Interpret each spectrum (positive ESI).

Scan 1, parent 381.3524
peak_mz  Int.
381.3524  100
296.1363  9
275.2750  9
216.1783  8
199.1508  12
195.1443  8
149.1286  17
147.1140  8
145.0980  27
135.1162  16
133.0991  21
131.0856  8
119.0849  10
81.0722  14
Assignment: By mass alone: 135.1162 C10H15+, 131.0856 C10H11+, 119.0849 C9H11+. Observed at 10.9 min.

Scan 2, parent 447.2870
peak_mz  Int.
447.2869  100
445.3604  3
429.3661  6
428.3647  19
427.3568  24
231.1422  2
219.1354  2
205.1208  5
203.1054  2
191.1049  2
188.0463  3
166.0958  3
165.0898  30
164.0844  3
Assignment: Best ion formula, uncertain: C28H40NaO3+. Observed at 10.9 min.

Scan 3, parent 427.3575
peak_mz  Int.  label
427.3554  98  precursor
425.3075  20
409.3473  14
259.2422  12  C19H31+
233.1165  9
167.0691  27
166.0938  11
165.0903  100  C10H13O2+
149.1287  13
137.1333  14
135.1166  16  C10H15+
121.1017  11
107.0872  9
81.0687  15  C6H9+
Assignment: Best ion formula, uncertain: C29H47O2+. A better scan would help confirm this. Estimated probability 0.89. Observed at 10.9 min.
Structure candidates for C29H46O2 [M+H]+, most likely first: CC(C)=CCCC(C)C1CCC2C3=C(CCC21C)C1(C)CCC(O)C(C)(C=O)C1CC3, p=0.16; CC(=O)OC1=CCC2(C)C(=C1)CCC1C2CCC2(C)C(C(C)CCCC(C)C)CCC12, p=0.09; CC(C)=CCCC1=CCC(C2OCC3(CC=C(CCC=C(C)C)CC3C)CO2)C(C)C1, p=0.03; not listed, p=0.72

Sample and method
Source: Mus musculus
Instrument: Bruker impact HD (Q-TOF)
Preparation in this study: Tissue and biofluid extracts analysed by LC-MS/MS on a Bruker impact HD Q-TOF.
Treatment: poly(I:C) (maternal immune stimulation)
Material: feces
Time: embryonic day 17.5
Data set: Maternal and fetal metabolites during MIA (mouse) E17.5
Keywords: Microbiome, pregnancy, fetomaternal
